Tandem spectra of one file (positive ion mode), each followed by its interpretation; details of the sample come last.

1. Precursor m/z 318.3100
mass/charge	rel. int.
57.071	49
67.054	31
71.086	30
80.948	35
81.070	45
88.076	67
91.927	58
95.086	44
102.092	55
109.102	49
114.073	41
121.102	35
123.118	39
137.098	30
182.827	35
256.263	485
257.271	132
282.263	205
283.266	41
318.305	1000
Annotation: Small ions: 109.102 C8H13+, 102.092 C5H12NO+, 95.086 C7H11+, 88.076 C4H10NO+, 81.070 C6H9+, 71.086 C5H11+, 67.054 C5H7+, 57.071 C4H9+. RT = 4.2 min

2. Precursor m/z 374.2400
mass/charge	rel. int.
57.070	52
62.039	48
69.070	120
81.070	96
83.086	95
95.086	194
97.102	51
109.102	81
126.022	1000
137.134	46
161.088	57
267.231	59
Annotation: Small ions: 109.102 C8H13+, 97.102 C7H13+, 95.086 C7H11+, 83.086 C6H11+, 81.070 C6H9+, 69.070 C5H9+, 57.070 C4H9+. RT = 3.7 min

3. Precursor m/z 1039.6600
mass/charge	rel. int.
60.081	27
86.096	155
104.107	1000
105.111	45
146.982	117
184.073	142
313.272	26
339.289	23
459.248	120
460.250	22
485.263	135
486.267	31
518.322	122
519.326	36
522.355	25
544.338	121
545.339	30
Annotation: Small ions: 104.107 C5H14NO+, 86.096 C5H12N+. RT = 5.2 min

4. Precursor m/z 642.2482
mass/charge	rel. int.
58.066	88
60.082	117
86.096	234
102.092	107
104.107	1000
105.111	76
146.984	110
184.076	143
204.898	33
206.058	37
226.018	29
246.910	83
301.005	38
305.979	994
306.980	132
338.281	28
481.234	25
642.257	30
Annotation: Small ions: 104.107 C5H14NO+, 102.092 C5H12NO+, 86.096 C5H12N+, 60.082 C3H10N+, 58.066 C3H8N+. RT = 5.0 min

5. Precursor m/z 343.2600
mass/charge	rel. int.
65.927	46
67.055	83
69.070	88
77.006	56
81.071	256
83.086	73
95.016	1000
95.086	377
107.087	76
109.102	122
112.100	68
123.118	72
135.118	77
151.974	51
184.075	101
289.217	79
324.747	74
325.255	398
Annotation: Small ions: 109.102 C8H13+, 107.087 C8H11+, 95.086 C7H11+, 83.086 C6H11+, 81.071 C6H9+, 69.070 C5H9+, 67.055 C5H7+. RT = 4.8 min

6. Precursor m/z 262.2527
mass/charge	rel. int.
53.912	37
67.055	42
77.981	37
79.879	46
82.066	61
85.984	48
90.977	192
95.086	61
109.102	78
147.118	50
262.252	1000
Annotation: Ion C18H32N+, likely [M+H]+ of C18H31N; structure open. RT = 4.5 min

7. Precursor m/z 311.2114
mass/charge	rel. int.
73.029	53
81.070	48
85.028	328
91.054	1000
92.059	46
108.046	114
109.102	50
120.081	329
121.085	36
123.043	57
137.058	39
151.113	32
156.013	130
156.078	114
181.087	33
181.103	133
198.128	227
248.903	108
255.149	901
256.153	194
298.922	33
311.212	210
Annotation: Losses from the precursor: C4H8 to 255.149. Small ions: 120.081 C8H10N+, 91.054 C7H7+, 85.028 C4H5O2+, 73.029 C3H5O2+. Candidate ion formulas, none certain: C20H27N2O+ 0.43. RT = 3.3 min

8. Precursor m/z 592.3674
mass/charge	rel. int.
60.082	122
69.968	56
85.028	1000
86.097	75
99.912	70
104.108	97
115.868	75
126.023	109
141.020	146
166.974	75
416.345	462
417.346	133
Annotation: Ion C29H54NO11+, likely [M+H]+ of C29H53NO11; structure open. (p = 0.82). RT = 3.7 min.
Fragment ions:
  104.108 C5H14NO+
  86.097 C5H12N+
  85.028 C4H5O2+
  60.082 C3H10N+

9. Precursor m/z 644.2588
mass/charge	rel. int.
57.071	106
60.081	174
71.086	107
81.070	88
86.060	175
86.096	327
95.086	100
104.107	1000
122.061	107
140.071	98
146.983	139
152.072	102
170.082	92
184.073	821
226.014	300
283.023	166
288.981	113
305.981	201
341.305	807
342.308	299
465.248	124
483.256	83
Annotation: Small ions: 140.071 C7H10NO2+, 104.107 C5H14NO+, 95.086 C7H11+, 86.096 C5H12N+, 86.060 C4H8NO+, 81.070 C6H9+, 71.086 C5H11+, 60.081 C3H10N+, 57.071 C4H9+. RT = 5.2 min

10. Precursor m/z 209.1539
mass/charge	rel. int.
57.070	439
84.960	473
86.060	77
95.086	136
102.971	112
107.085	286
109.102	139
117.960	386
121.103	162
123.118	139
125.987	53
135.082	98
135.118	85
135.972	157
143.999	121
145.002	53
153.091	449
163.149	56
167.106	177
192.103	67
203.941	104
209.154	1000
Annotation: Composition C13H21O2+; not identified further. A better scan would help confirm this. RT = 4.9 min

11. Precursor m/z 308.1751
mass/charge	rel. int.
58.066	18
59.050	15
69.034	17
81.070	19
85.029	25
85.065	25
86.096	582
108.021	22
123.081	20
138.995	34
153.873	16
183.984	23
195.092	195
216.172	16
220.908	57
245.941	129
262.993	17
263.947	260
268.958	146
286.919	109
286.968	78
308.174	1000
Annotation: Tentative composition C19H22N3O+. (p = 0.60). RT = 3.3 min.
Ranked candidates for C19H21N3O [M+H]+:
  0.16 CCN(CC)CC(=O)Nc1c2ccccc2nc2ccccc12 (in silico)
  0.84 other
Fragment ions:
  308.174 precursor
  195.092 C13H11N2+
  86.096 C5H12N+
  85.065 C5H9O+

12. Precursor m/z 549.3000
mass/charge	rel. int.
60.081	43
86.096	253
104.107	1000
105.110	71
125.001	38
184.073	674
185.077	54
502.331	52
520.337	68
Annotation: Small ions: 104.107 C5H14NO+, 86.096 C5H12N+. RT = 5.0 min

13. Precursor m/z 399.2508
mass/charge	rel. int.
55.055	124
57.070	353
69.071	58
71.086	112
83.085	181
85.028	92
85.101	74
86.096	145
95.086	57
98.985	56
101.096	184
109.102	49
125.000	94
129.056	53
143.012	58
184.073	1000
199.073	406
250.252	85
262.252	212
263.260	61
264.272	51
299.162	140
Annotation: Small ions: 95.086 C7H11+, 86.096 C5H12N+, 85.101 C6H13+, 85.028 C4H5O2+, 83.085 C6H11+, 71.086 C5H11+, 69.071 C5H9+, 57.070 C4H9+, 55.055 C4H7+. RT = 5.2 min

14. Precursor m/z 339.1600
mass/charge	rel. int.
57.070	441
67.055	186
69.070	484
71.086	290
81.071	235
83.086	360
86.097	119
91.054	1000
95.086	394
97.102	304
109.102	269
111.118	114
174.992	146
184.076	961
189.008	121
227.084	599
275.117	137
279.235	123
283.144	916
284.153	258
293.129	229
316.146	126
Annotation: Small ions: 111.118 C8H15+, 109.102 C8H13+, 97.102 C7H13+, 95.086 C7H11+, 91.054 C7H7+, 86.097 C5H12N+, 83.086 C6H11+, 81.071 C6H9+, 71.086 C5H11+, 69.070 C5H9+, 67.055 C5H7+, 57.070 C4H9+. RT = 5.3 min

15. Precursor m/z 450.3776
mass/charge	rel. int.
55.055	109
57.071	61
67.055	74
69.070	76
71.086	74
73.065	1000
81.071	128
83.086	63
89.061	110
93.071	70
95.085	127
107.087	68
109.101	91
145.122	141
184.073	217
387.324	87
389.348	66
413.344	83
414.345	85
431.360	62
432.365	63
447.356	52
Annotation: Candidate ion formulas, none certain: C24H52NO6+ 0.87. Top candidate: [M+H]+ of C24H51NO6. Assuming C24H52NO6+: assigned ions: 145.122 C8H17O2+, 109.101 C8H13+, 107.087 C8H11+, 95.085 C7H11+, 93.071 C7H9+, 83.086 C6H11+, 81.071 C6H9+, 73.065 C4H9O+, 71.086 C5H11+, 69.070 C5H9+, 67.055 C5H7+, 57.071 C4H9+, 55.055 C4H7+. RT = 5.4 min

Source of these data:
Organism: Homo sapiens
MS platform: Q Exactive
Preparation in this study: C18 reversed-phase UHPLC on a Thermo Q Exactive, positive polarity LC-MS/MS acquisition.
Material: blood plasma
Method: C18 RP-UHPLC, positive mode, Q Exactive
Data set: ONR HumanStudy
